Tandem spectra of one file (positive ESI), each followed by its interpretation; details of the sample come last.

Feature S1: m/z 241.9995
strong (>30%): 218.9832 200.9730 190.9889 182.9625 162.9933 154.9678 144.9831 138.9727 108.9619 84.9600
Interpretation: Likely inorganic or metal-containing ion. Retention time: 13 s.

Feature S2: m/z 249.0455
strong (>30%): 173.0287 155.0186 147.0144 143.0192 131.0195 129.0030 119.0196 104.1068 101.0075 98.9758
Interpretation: No confident match or formula. Retention time: 15 s.

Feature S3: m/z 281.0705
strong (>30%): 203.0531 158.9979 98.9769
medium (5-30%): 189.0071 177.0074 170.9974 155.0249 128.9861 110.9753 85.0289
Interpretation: Formula candidates: C11H13N4O3S+ (91% of fragment height); C7H19N2NaO4PS+ (100% of fragment height). Retention time: 17 s.

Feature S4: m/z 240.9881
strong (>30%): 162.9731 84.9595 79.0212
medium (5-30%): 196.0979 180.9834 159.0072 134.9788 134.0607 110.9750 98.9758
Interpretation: Likely inorganic or metal-containing ion. A better scan would help confirm this. Retention time: 20 s.

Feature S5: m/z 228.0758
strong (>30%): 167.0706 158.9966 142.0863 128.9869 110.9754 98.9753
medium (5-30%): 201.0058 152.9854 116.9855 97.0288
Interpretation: Probably not a sample metabolite as such: calcium adduct ion, CaC5H18NO6+. Retention time: 21 s.

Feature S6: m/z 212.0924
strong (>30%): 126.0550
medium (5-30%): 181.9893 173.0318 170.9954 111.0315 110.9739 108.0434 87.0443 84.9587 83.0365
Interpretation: Best ion formula, uncertain: C10H14NO4+. Retention time: 28 s.
Peak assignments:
  87.0443 C4H7O2+
  108.0434 C6H6NO+
  126.0550 C6H8NO2+
Ranked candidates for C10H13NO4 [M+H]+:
  4-(3-hydroxy-2-methyl-4-oxo-1-pyridinyl)butanoic acid, Cc1c(O)c(=O)ccn1CCCC(=O)O 0.10
  4-[(2-methoxy-4-pyridinyl)oxy]butanoic acid, COc1cc(OCCCC(=O)O)ccn1 0.04
  other 0.86

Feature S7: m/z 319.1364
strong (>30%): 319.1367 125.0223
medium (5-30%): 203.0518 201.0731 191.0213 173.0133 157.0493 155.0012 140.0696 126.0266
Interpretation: Ion C12H24NaO8+, likely [M+Na]+ of C12H24O8; structure open. A better scan would help confirm this. Retention time: 29 s.
Peak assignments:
  201.0731 C7H14NaO5+
  203.0518 C6H12NaO6+
  319.1367 precursor

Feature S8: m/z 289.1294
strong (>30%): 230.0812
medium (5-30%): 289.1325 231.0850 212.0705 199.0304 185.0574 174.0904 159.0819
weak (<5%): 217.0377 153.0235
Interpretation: Formula candidates: C13H21O7+ (62% of fragment height); C14H17N4O3+ (68% of fragment height). The first would be C13H20O7 as [M+H]+. If C13H21O7+: main product ions: 217.0377 C8H9O7+, 159.0819 C11H11O+. Retention time: 50 s.

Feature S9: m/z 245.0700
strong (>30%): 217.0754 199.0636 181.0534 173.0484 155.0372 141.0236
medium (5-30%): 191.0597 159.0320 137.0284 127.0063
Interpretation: Mass differences fit CO to 217.0754, CH2O2 to 199.0636, CH2O2 + H2O to 181.0534. Formula candidates: C8H13N4O3S+ (91% of fragment height). Retention time: 71 s.

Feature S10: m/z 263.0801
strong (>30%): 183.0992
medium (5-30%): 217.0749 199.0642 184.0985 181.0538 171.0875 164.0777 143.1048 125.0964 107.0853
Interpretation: Mass differences fit CH2O2 + H2O to 199.0642. Formula candidates: C9H16N2O5P+ (72% of fragment height). Retention time: 72 s.

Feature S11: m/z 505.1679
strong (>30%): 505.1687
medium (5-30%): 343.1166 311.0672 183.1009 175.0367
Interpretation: Ion C23H30NaO11+, likely [M+Na]+ of C23H30O11; structure open. A better scan would help confirm this. Retention time: 76 s.
Peak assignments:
  175.0367 C8H8NaO3+
  343.1166 C17H20NaO6+
  505.1687 precursor

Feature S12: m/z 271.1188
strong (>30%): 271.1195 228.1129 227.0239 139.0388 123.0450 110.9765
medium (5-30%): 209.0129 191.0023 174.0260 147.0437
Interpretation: Probably not a sample metabolite as such: calcium adduct ion, CaC8H22N3O3Na+. Retention time: 142 s.

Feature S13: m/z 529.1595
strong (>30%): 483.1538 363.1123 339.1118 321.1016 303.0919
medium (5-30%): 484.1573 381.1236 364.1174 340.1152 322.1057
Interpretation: Mass differences fit CH2O2 to 483.1538. Formula candidates: C29H25N2O8+ (95% of fragment height). Retention time: 164 s.

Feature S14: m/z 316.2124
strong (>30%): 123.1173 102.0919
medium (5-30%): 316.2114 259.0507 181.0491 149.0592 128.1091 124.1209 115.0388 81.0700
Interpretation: Ion C16H30NO5+, likely [M+H]+ of C16H29NO5; structure open. Retention time: 179 s.
Peak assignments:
  81.0700 C6H9+
  102.0919 C5H12NO+
  115.0388 C5H7O3+
  123.1173 C9H15+
  128.1091 C7H14NO+
  149.0592 C9H9O2+
  316.2114 precursor
Ranked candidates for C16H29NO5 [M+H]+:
  COC(=O)CCC(=O)OCCN1C(C)(C)CC(O)CC1(C)C 0.11
  CC1(C)CC(OC(=O)CCCC(=O)O)CC(C)(C)N1CCO (in silico) 0.03
  COC(=O)CCC(=O)OC1CC(C)(C)N(CCO)C(C)(C)C1 (in silico) 0.03
  other 0.83

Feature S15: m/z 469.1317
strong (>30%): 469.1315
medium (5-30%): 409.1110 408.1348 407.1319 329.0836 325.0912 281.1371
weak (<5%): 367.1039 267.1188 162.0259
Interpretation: Tentatively COc1cc(OC2OC(COC(=O)CC(C)(O)CC(=O)O)C(O)C(O)C2O)ccc1O or a related isomer (C19H26O12, [M+Na]+). Likely class: Saccharolipids. Retention time: 184 s.
Peak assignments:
  267.1188 C12H20NaO5+
  329.0836 C12H18NaO9+
  407.1319 C18H24NaO9+
  409.1110 C17H22NaO10+
  469.1315 precursor
Ranked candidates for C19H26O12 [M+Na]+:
  COc1cc(OC2OC(COC(=O)CC(C)(O)CC(=O)O)C(O)C(O)C2O)ccc1O 0.65
  other 0.35

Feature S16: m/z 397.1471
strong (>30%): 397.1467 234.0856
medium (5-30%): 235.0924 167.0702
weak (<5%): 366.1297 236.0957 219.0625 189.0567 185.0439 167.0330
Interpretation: Tentatively Dihydrosyringin, COc1cc(CCCO)cc(OC)c1OC1OC(CO)C(O)C(O)C1O or a related isomer (C17H26O9, [M+Na]+). Retention time: 186 s.
Peak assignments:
  189.0567 C11H9O3+
  219.0625 C10H12NaO4+
  235.0924 C11H16NaO4+
  397.1467 precursor
Ranked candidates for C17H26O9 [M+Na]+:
  Dihydrosyringin, COc1cc(CCCO)cc(OC)c1OC1OC(CO)C(O)C(O)C1O 0.41
  other 0.59

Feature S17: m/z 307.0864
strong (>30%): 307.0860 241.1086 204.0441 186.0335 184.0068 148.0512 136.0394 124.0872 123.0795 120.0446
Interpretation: Likely Cc1cc(C)nc(NS(=O)(=O)c2ccc(NC=O)cc2)n1 (C13H14N4O3S, [M+H]+). Likely class: Benzene and substituted derivatives. Retention time: 196 s.
Peak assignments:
  120.0446 C7H6NO+ (*c1ccc(NC=O)cc1)
  124.0872 C6H10N3+ (*Nc1nc(C)cc(C)n1)
  136.0394 C7H6NO2+
  148.0512 C7H6N3O+
  184.0068 C7H6NO3S+ (*S(=O)(=O)c1ccc(NC=O)cc1)
  186.0335 C6H8N3O2S+ (*S(=O)(=O)Nc1nc(C)cc(C)n1)
  204.0441 C6H10N3O3S+
  241.1086 C13H13N4O+
  307.0860 precursor
Ranked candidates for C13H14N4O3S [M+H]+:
  Cc1cc(C)nc(NS(=O)(=O)c2ccc(NC=O)cc2)n1 0.72
  other 0.28

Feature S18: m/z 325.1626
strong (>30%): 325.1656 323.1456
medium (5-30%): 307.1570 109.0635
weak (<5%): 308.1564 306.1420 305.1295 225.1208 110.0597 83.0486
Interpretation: Best ion formula, uncertain: C15H26NaO6+. This spectrum alone may not be enough to confirm it. Retention time: 199 s.

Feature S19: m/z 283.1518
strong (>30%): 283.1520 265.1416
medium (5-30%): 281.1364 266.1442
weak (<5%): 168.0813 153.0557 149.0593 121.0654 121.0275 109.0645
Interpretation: Best ion formula, uncertain: C13H24NaO5+. Retention time: 202 s.
Peak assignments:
  121.0654 C8H9O+
  265.1416 C13H22NaO4+
  283.1520 precursor

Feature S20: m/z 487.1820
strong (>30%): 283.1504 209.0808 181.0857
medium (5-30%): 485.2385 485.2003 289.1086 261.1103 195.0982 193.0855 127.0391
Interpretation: Best ion formula, uncertain: C22H31O12+. Another ion of the same compound would help confirm this. Retention time: 203 s.
Peak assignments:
  127.0391 C6H7O3+
  181.0857 C10H13O3+
  193.0855 C11H13O3+
  209.0808 C11H13O4+
  261.1103 C15H17O4+
  289.1086 C16H17O5+

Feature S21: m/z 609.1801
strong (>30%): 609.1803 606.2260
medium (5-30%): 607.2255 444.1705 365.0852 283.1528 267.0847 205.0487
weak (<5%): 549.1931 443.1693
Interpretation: Ion C26H34NaO15+, likely [M+Na]+ of C26H34O15; structure open. Retention time: 206 s.

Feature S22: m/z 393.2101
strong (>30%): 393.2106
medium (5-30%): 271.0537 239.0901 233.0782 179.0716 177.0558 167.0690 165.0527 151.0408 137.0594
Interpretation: Likely Octaethylene glycol, OCCOCCOCCOCCOCCOCCOCCOCCO (C16H34O9, [M+Na]+). Another ion of the same compound would help confirm this. Retention time: 208 s.
Peak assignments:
  151.0408 C8H7O3+
  177.0558 C10H9O3+
  179.0716 C10H11O3+
  393.2106 precursor

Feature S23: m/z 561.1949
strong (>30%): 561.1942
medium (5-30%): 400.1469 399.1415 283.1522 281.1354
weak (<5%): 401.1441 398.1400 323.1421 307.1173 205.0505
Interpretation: Best ion formula, uncertain: C26H34NaO12+. Retention time: 209 s.
Peak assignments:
  205.0505 C11H9O4+
  323.1421 C24H19O+
  399.1415 C20H24NaO7+
  561.1942 precursor

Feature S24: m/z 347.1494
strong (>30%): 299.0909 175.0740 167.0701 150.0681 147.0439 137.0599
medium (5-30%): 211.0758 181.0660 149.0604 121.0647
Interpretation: Ion C19H23O6+, likely [M+H]+ of C19H22O6; structure open. Retention time: 209 s.
Peak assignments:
  121.0647 C8H9O+
  137.0599 C8H9O2+
  147.0439 C9H7O2+
  149.0604 C9H9O2+
  167.0701 C9H11O3+
  175.0740 C11H11O2+
  181.0660 C13H9O+
  211.0758 C14H11O2+
  299.0909 C17H15O5+
Ranked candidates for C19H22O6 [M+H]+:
  isotaxiresinol, COc1cc2c(cc1O)C(c1ccc(O)c(O)c1)C(CO)C(CO)C2 0.04
  Taxiresinol, COc1cc(CC2COC(c3ccc(O)c(O)c3)C2CO)ccc1O 0.03
  COc1ccc2c(c1O)COCC2c1cc(OC)c(OC)c(OC)c1 0.03
  other 0.90

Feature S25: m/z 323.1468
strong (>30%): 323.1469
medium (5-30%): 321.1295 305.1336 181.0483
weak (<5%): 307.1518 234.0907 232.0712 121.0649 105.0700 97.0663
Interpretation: Best ion formula, uncertain: C15H24NaO6+. A better scan would help confirm this. Retention time: 211 s.
Peak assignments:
  97.0663 C6H9O+
  105.0700 C8H9+
  121.0649 C8H9O+
  305.1336 C15H22NaO5+
  323.1469 precursor

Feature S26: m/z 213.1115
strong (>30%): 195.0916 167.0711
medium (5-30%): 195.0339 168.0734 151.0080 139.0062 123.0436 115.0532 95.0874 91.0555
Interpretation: Mass differences fit C2H6O to 167.0711. Small ions: 95.0874 C7H11+. Retention time: 215 s.

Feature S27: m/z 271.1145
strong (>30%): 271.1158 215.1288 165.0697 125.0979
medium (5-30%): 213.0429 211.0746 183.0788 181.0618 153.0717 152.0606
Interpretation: Unknown. Retention time: 215 s.

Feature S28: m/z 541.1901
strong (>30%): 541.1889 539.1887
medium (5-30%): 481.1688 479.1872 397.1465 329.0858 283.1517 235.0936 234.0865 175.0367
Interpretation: Ion C23H34NaO13+, likely [M+Na]+ of C23H34O13; structure open. Likely class: Saccharolipids. Retention time: 215 s.
Peak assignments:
  175.0367 C8H8NaO3+
  235.0936 C11H16NaO4+
  479.1872 C22H32NaO10+
  481.1688 C21H30NaO11+
  541.1889 precursor
Ranked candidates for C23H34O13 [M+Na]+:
  COc1cc(CCCO)cc(OC)c1OC1OC(COC(=O)CC(C)(O)CC(=O)O)C(O)C(O)C1O (in silico) 0.15
  other 0.85

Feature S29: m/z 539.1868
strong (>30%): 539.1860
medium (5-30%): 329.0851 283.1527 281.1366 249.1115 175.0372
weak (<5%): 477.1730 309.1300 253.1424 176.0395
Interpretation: Best ion formula, uncertain: C27H32NaO10+. A better scan would help confirm this. Retention time: 217 s.
Peak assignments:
  175.0372 C8H8NaO3+
  309.1300 C14H22NaO6+
  539.1860 precursor

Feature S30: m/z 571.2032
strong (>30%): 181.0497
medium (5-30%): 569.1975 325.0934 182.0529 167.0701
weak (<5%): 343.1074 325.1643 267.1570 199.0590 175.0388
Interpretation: Ion C26H35O14+, likely [M+H]+ of C26H34O14; structure open. Retention time: 221 s.
Peak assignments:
  167.0701 C9H11O3+
  181.0497 C9H9O4+
  325.0934 C15H17O8+

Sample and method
Sample origin: Homo sapiens
Mass spectrometer: maXis
Study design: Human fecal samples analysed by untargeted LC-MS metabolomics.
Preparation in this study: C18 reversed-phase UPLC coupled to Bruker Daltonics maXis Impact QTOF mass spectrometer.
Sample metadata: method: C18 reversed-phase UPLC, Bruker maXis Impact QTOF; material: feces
Project: ONR - Human- QTOF
Tags: human, fecal
MassIVE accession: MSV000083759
